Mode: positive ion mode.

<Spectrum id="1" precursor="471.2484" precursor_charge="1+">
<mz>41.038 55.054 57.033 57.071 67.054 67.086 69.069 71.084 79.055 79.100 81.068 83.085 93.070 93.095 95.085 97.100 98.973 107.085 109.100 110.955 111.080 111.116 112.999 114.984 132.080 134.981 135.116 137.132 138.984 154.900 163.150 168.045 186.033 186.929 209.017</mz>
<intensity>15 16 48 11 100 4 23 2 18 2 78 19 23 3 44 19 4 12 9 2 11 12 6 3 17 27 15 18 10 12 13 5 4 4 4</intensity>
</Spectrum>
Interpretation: C22H41NaO7P+; most likely C22H41O7P as [M+Na]+. No structure assigned. Class: Glycerophospholipids. A better scan would help confirm this. Confidence 0.90. It comes off at 9.8 min.
Chance of each structure for C22H41O7P [M+Na]+: 37% CCCCCC=CCC=CCCCCCCCC(=O)OCC(O)COP(=O)(O)OC; 4% CCCCCC=CCC=CCCCCCCCC(=O)OC(CO)COP(=O)(O)OC (in silico); 59% other
Peak assignments: 41.038 C3H5+; 55.054 C4H7+; 57.033 C3H5O+; 57.071 C4H9+; 67.054 C5H7+; 79.055 C6H7+; 83.085 C6H11+; 93.070 C7H9+; 95.085 C7H11+; 107.085 C8H11+; 109.100 C8H13+; 111.080 C7H11O+; 111.116 C8H15+; 134.981 CH5NaO4P+; 135.116 C10H15+; 137.132 C10H17+

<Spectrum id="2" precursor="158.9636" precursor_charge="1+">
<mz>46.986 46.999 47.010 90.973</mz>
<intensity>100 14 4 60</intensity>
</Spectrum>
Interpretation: Reads as inorganic or metal-containing ion. Confidence 0.80. It comes off at 9.8 min.

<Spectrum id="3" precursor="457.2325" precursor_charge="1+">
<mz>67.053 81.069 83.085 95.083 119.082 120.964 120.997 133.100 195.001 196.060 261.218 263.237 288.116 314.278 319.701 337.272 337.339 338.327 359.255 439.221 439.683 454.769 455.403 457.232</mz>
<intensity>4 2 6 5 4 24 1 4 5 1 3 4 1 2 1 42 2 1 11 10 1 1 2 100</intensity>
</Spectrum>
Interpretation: The ion is C21H39NaO7P+. It comes off at 9.8 min.

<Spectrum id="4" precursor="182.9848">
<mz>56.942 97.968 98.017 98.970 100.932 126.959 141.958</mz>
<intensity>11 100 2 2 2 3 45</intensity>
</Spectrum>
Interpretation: Reads as inorganic or metal-containing ion. Confidence 0.80. It comes off at 10.0 min.

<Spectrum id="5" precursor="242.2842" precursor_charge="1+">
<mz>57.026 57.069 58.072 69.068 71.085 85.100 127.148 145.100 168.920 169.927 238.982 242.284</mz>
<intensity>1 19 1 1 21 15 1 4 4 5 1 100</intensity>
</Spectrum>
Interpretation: The ion is C16H36N+. Class: Organonitrogen compounds. A better scan would help confirm this. Confidence 0.98. It comes off at 9.8 min.
Peak assignments: 57.069 C4H9+ (C12H27N lost); 71.085 C5H11+ (C11H25N lost); 242.284 C16H36N+ precursor

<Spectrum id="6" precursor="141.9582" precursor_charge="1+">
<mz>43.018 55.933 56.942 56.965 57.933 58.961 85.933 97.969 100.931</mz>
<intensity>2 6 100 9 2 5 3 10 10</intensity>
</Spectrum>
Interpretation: Reads as inorganic or metal-containing ion. Confidence 0.80. It comes off at 10.0 min.

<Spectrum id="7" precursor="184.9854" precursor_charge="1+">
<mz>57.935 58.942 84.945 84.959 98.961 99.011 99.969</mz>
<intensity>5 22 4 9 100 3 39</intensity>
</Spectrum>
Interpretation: Reads as inorganic or metal-containing ion. Confidence 0.80. It comes off at 9.9 min.

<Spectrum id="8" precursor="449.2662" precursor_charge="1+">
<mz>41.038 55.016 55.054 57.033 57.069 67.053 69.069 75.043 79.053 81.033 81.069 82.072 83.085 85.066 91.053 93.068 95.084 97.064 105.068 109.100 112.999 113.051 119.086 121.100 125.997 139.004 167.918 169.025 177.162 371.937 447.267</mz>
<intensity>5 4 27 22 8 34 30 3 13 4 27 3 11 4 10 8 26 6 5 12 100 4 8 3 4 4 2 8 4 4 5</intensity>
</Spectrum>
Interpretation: Tentatively CCCCCC=CCC=CCCCCCCCC(=O)OCC(O)COP(=O)(O)OC or a related isomer (C22H41O7P, [M+H]+). Class: Glycerophospholipids. Confidence 0.52. It comes off at 9.9 min.
Chance of each structure for C22H41O7P [M+H]+: 30% CCCCCC=CCC=CCCCCCCCC(=O)OCC(O)COP(=O)(O)OC; 70% other
Peak assignments: 41.038 C3H5+; 55.054 C4H7+; 57.033 C3H5O+; 57.069 C4H9+; 67.053 C5H7+; 69.069 C5H9+; 81.069 C6H9+; 83.085 C6H11+; 91.053 C7H7+; 97.064 C6H9O+; 109.100 C8H13+; 112.999 CH6O4P+; 119.086 C9H11+; 169.025 C4H10O5P+

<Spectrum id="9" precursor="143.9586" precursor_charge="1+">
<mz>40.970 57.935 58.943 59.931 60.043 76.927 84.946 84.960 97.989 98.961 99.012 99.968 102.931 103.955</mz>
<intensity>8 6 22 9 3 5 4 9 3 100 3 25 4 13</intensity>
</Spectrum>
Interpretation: Reads as inorganic or metal-containing ion. Confidence 0.80. It comes off at 9.9 min.

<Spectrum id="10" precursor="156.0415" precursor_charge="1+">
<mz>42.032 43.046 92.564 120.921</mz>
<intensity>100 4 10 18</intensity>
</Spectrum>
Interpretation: Best ion formula, uncertain: C3H11NO4P+. A better scan would help confirm this. Much of the strong signal is not assigned to this ion. It comes off at 9.8 min.

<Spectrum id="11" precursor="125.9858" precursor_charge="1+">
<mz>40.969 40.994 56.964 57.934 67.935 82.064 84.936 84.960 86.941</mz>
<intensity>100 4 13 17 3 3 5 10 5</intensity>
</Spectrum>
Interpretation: Reads as inorganic or metal-containing ion. Confidence 0.80. It comes off at 9.9 min.

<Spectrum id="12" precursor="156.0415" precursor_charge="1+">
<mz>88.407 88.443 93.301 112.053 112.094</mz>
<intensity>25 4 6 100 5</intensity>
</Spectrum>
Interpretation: Best ion formula, uncertain: C3H11NO4P+. A better scan would help confirm this. Confidence 0.64. It comes off at 9.8 min.

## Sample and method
Organism: Thapsia garganica
Preparation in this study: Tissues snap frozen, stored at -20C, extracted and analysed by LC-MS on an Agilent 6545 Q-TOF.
Study: Thapsia Chemical Defense
Keywords: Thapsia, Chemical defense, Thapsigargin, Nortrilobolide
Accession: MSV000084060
